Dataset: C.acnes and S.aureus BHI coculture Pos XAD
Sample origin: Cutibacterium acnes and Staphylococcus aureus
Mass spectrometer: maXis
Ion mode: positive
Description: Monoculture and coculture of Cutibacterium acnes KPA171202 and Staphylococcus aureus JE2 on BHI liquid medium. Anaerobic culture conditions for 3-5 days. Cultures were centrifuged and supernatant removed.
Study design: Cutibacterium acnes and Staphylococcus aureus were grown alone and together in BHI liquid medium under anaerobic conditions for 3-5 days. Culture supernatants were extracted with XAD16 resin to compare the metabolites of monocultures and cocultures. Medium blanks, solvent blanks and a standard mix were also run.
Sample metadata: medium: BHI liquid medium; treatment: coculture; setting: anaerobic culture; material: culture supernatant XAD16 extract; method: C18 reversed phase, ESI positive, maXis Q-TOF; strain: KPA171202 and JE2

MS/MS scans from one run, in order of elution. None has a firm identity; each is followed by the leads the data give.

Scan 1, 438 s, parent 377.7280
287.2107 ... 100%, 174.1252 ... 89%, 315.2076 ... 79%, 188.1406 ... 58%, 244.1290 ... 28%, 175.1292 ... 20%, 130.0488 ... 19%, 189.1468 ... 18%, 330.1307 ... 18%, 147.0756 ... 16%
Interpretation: By mass alone: 130.0488 C5H8NO3+. Formula: undetermined. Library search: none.

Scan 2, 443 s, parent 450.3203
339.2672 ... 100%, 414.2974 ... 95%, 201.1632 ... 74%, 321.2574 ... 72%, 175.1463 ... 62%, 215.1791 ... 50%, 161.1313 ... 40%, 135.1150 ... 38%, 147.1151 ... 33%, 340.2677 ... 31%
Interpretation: [M+H]+ of C26H43NO5; best candidate, uncertain: Glycoursodeoxycholic acid, CC(CCC(=O)NCC(=O)O)C1CCC2C3C(O)CC4CC(O)CCC4(C)C3CCC12C. Class: Steroids and steroid derivatives.
Annotated peaks: 414.2974 C26H40NO3+ (loss of 2 H2O); 339.2672 C24H35O+ (loss of C2H9NO4); 201.1632 C15H21+; 175.1463 C13H19+; 161.1313 C12H17+; 147.1151 C11H15+; 135.1150 C10H15+
Candidates for C26H43NO5 [M+H]+, with the chance of each: Glycoursodeoxycholic acid, CC(CCC(=O)NCC(=O)O)C1CCC2C3C(O)CC4CC(O)CCC4(C)C3CCC12C (0.64); glycodeoxycholic acid, CC(CCC(=O)NCC(=O)O)C1CCC2C3CCC4CC(O)CCC4(C)C3CC(O)C12C (0.03); something else (0.33)

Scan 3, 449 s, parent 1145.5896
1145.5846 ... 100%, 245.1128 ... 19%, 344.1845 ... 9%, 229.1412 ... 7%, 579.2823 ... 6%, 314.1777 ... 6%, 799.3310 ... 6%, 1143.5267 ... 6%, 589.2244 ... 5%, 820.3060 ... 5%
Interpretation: Ion C59H89N2O20+, likely [M+H]+ of C59H88N2O20; structure open. This scan alone may not settle the call.
Annotated peaks: 1145.5846 C59H89N2O20+ (precursor); 344.1845 C20H26NO4+; 314.1777 C12H28NO8+; 229.1412 C12H21O4+
Candidates for C59H88N2O20 [M+H]+, with the chance of each: efrotomycin, CC=CC=CC1OC(O)(C(CC)C(=O)NCC=CC=C(C)C(OC)C(C)C2OC(C=CC=CC=C(C)C(=O)c3c(O)ccn(C)c3=O)C(O)C2O)C(O)C(OC2OC(C)C(OC3OC(C)C(OC)C(O)C3OC)C(OC)C2O)C1(C)C (0.34); something else (0.66)

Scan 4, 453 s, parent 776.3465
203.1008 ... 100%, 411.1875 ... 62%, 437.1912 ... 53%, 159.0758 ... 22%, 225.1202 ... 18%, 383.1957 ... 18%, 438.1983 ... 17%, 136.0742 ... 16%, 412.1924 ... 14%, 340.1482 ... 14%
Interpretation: Ion C35H50N7O13+, likely [M+H]+ of C35H49N7O13; structure open. Class: Polypeptides.
Annotated peaks: 203.1008 C8H15N2O4+; 159.0758 C6H11N2O3+; 136.0742 C8H10NO+

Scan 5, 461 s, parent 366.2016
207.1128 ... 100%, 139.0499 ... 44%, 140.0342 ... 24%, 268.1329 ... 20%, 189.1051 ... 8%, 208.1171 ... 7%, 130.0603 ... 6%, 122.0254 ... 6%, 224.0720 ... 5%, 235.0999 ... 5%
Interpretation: Ion formula C18H28N3O5+; adduct and structure open. This scan alone may not settle the call.

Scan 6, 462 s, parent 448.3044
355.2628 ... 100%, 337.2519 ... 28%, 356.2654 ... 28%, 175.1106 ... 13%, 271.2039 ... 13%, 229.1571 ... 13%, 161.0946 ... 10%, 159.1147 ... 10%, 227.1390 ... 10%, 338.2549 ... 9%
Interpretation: Ion formula C26H42NO5+; adduct and structure open.

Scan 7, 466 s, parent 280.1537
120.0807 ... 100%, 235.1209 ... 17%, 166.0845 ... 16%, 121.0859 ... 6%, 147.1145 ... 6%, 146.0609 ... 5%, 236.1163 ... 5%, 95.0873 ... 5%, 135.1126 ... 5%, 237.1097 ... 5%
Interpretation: Ion formula probably C15H22NO4+. This scan alone may not settle the call.
Annotated peaks: 237.1097 C13H17O4+ (loss of C2H5N); 166.0845 C9H12NO2+ (loss of C6H10O2); 120.0807 C8H10N+ (loss of C7H12O4)

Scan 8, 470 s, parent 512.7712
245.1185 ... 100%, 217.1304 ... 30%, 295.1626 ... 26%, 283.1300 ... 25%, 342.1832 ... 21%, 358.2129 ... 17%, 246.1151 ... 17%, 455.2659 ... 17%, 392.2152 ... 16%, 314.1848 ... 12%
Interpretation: Formula: undetermined. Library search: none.

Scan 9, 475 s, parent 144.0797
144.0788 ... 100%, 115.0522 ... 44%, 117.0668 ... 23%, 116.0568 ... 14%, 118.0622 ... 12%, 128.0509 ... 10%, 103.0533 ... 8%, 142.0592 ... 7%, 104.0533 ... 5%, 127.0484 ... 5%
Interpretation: Ion formula C10H10N+; adduct and structure open. This scan alone may not settle the call.

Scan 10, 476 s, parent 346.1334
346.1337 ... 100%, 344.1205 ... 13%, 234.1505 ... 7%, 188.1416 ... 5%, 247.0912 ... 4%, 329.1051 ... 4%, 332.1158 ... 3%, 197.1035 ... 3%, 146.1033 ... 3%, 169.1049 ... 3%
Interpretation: Mass differences fit NH3 to 329.1051. Formula: undetermined. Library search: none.

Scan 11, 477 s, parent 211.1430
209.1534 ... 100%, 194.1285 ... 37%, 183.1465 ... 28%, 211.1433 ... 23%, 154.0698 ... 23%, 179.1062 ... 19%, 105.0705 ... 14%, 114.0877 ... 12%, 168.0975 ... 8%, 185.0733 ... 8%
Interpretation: Ion formula C11H19N2O2+; adduct and structure open. Some main peaks are unassigned, so the spectrum may be mixed.

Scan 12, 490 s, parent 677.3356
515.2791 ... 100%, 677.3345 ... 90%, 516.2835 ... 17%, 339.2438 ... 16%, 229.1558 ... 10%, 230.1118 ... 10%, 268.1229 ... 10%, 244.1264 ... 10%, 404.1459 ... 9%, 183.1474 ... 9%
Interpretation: Mass differences fit C6H10O5 to 515.2791. Formula: undetermined. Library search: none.

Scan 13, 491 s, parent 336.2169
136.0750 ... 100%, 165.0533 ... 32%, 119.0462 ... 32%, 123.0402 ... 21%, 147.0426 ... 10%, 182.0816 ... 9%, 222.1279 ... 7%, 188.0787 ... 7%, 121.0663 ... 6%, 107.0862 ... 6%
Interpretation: Likely C10:0 N-Acyl Tyrosine, CCCCCCCCCC(=O)NC(Cc1ccc(O)cc1)C(=O)O (C19H29NO4, [M+H]+). Class: Carboxylic acids and derivatives. This scan alone may not settle the call.
Annotated peaks: 165.0533 C9H9O3+ from *C(Cc1ccc(O)cc1)C(=O)O; 147.0426 C9H7O2+ (loss of C10H23NO2); 136.0750 C8H10NO+ tyrosine immonium
Candidates for C19H29NO4 [M+H]+, with the chance of each: C10:0 N-Acyl Tyrosine, CCCCCCCCCC(=O)NC(Cc1ccc(O)cc1)C(=O)O (0.80); something else (0.20)

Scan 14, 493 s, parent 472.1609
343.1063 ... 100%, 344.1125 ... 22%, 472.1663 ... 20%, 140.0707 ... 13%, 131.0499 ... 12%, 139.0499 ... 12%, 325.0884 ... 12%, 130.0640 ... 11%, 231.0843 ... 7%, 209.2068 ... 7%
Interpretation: By mass alone: 130.0640 C9H8N+. Formula: undetermined. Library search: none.

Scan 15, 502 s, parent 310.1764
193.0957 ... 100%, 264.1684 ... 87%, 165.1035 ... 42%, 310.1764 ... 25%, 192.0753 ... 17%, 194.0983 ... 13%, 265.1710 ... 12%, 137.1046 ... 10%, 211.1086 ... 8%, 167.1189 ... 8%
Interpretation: Ion C15H24N3O4+, likely [M+H]+ of C15H23N3O4; structure open. Class: Carboxylic acids and derivatives. This scan alone may not settle the call.
Annotated peaks: 310.1764 C15H24N3O4+ (precursor); 264.1684 C14H22N3O2+ (loss of CH2O2); 193.0957 C10H13N2O2+ (loss of C5H11NO2); 192.0753 C9H10N3O2+ (loss of C6H14O2)

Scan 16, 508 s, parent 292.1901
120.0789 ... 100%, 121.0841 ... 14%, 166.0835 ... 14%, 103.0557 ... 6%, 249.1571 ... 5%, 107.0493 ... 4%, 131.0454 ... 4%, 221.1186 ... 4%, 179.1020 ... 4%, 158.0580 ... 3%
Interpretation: Ion C17H26NO3+, likely [M+H]+ of C17H25NO3; structure open. This scan alone may not settle the call.
Annotated peaks: 120.0789 C8H10N+ (loss of C9H16O3)
Candidates for C17H25NO3 [M+H]+, with the chance of each: Phe-C8:0, CCCCCCCC(=O)NC(Cc1ccccc1)C(=O)O (0.28); something else (0.72)

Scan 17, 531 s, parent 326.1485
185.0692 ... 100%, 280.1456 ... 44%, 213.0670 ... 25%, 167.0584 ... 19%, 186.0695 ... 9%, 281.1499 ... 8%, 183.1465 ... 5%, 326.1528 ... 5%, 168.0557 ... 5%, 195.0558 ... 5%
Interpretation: Ion C18H20N3O3+, likely [M+H]+ of C18H19N3O3; structure open. This scan alone may not settle the call.
Annotated peaks: 213.0670 C17H9+ (loss of CH11N3O3); 185.0692 C11H9N2O+ (loss of C7H11NO2); 167.0584 C11H7N2+ (loss of C7H13NO3)
Candidates for C18H19N3O3 [M+H]+, with the chance of each: CCC(C)C(NC(=O)c1cc2c(cn1)[nH]c1ccccc12)C(=O)O (0.10); CCC(C)C(NC(=O)c1nccc2c1[nH]c1ccccc12)C(=O)O (in silico) (0.09); CC(C)CC(NC(=O)c1cc2c(cn1)[nH]c1ccccc12)C(=O)O (0.04); something else (0.77)

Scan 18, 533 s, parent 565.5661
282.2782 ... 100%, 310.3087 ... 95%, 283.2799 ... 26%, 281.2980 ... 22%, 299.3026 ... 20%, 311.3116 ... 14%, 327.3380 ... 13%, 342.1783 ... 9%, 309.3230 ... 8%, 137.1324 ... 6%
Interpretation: Ion formula probably C36H73N2O2+.
Annotated peaks: 310.3087 C20H40NO+; 309.3230 C20H41N2+; 299.3026 C18H39N2O+; 282.2782 C18H36NO+
Candidates for C36H72N2O2 [M+H]+, with the chance of each: N-[2-(hexadecanoylamino)ethyl]octadecanamide, CCCCCCCCCCCCCCCCCC(=O)NCCNC(=O)CCCCCCCCCCCCCCC (0.31); N-[4-(hexadecanoylamino)butyl]hexadecanamide, CCCCCCCCCCCCCCCC(=O)NCCCCNC(=O)CCCCCCCCCCCCCCC (0.06); something else (0.63)

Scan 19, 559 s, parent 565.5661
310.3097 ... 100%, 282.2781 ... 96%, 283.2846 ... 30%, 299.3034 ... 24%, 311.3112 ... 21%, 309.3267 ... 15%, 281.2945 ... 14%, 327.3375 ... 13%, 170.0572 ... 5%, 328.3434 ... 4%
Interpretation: [M+H]+ of C36H72N2O2; probably N-[2-(hexadecanoylamino)ethyl]octadecanamide, CCCCCCCCCCCCCCCCCC(=O)NCCNC(=O)CCCCCCCCCCCCCCC or a near isomer.
Annotated peaks: 310.3097 C20H40NO+; 299.3034 C18H39N2O+; 282.2781 C18H36NO+; 281.2945 C18H37N2+
Candidates for C36H72N2O2 [M+H]+, with the chance of each: N-[2-(hexadecanoylamino)ethyl]octadecanamide, CCCCCCCCCCCCCCCCCC(=O)NCCNC(=O)CCCCCCCCCCCCCCC (0.72); something else (0.28)

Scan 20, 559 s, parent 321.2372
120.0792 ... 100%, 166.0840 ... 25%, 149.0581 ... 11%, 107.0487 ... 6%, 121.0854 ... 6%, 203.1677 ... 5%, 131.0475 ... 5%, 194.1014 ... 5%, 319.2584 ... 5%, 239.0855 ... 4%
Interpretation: Tentative formulas, best first: C15H33N2O5+ (72% of fragment height). Under C15H33N2O5+: fragment formulas: 194.1014 C7H16NO5+, 166.0840 C9H12NO2+, 149.0581 C9H9O2+, 131.0475 C9H7O+, 120.0792 C8H10N+, 107.0487 C7H7O+. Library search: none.

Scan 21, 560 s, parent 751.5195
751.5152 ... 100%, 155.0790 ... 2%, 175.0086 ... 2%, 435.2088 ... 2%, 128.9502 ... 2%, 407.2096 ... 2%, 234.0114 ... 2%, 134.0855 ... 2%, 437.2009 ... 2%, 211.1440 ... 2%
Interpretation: Ion formula probably C37H76NaO13+. This ion alone may not settle the call.

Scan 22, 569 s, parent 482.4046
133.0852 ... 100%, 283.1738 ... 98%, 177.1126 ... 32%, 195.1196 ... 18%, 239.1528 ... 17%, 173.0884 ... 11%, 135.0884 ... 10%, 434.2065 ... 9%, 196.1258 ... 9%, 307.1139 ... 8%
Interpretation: Ion formula probably C25H56NO7+. This spectrum alone may not be enough to confirm it.
Annotated peaks: 283.1738 C12H27O7+ (loss of C13H29N)

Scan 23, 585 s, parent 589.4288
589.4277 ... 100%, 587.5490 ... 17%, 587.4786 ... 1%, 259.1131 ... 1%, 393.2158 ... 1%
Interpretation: Ion formula probably C30H62NaO9+. This ion alone may not settle the call.

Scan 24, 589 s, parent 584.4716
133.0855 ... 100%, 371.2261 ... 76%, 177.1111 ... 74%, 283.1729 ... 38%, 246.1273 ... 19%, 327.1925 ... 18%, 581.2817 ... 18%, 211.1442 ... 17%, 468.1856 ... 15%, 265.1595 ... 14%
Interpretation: [M+NH4]+ of C30H62O9; a weak lead is CCCCCCCCCCCCCCOCCOCCOCCOCCOCCOCCOCCOCCO or something close to it. Class: Organooxygen compounds.
Annotated peaks: 371.2261 C16H35O9+; 283.1729 C12H27O7+; 177.1111 C8H17O4+; 133.0855 C6H13O3+
Candidates for C30H62O9 [M+NH4]+, with the chance of each: CCCCCCCCCCCCCCOCCOCCOCCOCCOCCOCCOCCOCCO (0.66); something else (0.34)

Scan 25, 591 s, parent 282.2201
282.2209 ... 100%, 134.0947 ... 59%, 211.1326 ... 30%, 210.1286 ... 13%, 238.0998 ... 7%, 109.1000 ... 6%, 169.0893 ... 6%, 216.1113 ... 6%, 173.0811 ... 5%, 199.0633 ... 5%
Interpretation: [M+H]+ of C20H27N; best candidate, uncertain: DBDPA, CC(C)(C)c1ccc(Nc2ccc(C(C)(C)C)cc2)cc1. This scan alone may not settle the call.
Annotated peaks: 282.2209 C20H28N+ (precursor); 211.1326 C15H17N+•; 134.0947 C9H12N+ (loss of C11H16); 109.1000 C8H13+ (loss of C12H15N)
Candidates for C20H27N [M+H]+, with the chance of each: DBDPA, CC(C)(C)c1ccc(Nc2ccc(C(C)(C)C)cc2)cc1 (0.63); N-phenyl-4-(2,4,4-trimethylpentan-2-yl)aniline, CC(C)(C)CC(C)(C)c1ccc(Nc2ccccc2)cc1 (0.17); something else (0.20)

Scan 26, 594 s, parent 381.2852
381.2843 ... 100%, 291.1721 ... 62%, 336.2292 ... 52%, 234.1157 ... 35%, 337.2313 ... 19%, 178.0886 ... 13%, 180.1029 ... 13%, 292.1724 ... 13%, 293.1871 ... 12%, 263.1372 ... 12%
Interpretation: Formula: undetermined. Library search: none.

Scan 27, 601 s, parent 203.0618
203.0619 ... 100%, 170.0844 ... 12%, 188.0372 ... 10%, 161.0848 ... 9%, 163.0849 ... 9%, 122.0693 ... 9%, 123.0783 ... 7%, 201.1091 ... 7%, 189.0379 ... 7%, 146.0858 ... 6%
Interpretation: Ion formula probably C11H11N2S+. This scan alone may not settle the call.

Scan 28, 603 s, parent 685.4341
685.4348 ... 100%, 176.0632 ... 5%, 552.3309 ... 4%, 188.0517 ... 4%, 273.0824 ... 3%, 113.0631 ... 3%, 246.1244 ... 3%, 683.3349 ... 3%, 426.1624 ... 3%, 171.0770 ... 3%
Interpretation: Ion formula probably C42H63NaO4P+. This ion alone may not settle the call.

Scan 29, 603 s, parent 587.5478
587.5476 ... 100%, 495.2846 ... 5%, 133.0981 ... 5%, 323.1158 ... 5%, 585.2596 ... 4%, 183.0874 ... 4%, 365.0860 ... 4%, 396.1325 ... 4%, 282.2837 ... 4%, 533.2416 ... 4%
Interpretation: Ion formula C36H72N2NaO2+; adduct and structure open. This ion alone may not settle the call.

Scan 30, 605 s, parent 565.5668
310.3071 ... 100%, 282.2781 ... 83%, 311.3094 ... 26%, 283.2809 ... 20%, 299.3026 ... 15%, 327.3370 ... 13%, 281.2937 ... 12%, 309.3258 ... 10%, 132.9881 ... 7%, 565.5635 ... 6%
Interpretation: [M+H]+ of C36H72N2O2; probably N-[2-(hexadecanoylamino)ethyl]octadecanamide, CCCCCCCCCCCCCCCCCC(=O)NCCNC(=O)CCCCCCCCCCCCCCC or a near isomer. Class: Fatty Acyls. This scan alone may not settle the call.
Annotated peaks: 565.5635 C36H73N2O2+ (precursor); 310.3071 C20H40NO+; 299.3026 C18H39N2O+; 282.2781 C18H36NO+; 281.2937 C18H37N2+
Candidates for C36H72N2O2 [M+H]+, with the chance of each: N-[2-(hexadecanoylamino)ethyl]octadecanamide, CCCCCCCCCCCCCCCCCC(=O)NCCNC(=O)CCCCCCCCCCCCCCC (0.74); something else (0.26)

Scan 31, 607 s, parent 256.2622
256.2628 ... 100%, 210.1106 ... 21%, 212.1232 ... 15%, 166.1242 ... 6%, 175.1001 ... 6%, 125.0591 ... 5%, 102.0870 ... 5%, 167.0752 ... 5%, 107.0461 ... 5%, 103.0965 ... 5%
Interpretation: Ion formula probably C16H34NO+. This scan alone may not settle the call.

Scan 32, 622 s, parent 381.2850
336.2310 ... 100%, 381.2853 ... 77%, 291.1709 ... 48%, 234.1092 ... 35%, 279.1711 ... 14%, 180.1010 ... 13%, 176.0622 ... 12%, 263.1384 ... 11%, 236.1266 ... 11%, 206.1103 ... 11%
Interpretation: Formula: undetermined. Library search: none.

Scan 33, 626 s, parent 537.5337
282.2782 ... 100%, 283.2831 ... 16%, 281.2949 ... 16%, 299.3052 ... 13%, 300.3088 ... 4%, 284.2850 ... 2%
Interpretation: [M+H]+ of C34H68N2O2; a weak lead is N-[2-(hexadecanoylamino)ethyl]hexadecanamide, CCCCCCCCCCCCCCCC(=O)NCCNC(=O)CCCCCCCCCCCCCCC or something close to it. Class: Fatty Acyls.
Annotated peaks: 282.2782 C18H36NO+
Candidates for C34H68N2O2 [M+H]+, with the chance of each: N-[2-(hexadecanoylamino)ethyl]hexadecanamide, CCCCCCCCCCCCCCCC(=O)NCCNC(=O)CCCCCCCCCCCCCCC (0.68); something else (0.32)

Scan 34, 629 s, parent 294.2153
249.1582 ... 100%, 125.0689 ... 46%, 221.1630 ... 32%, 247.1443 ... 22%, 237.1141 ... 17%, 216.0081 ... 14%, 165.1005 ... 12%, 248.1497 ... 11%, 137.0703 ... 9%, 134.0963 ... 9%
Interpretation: Formula: undetermined. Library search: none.
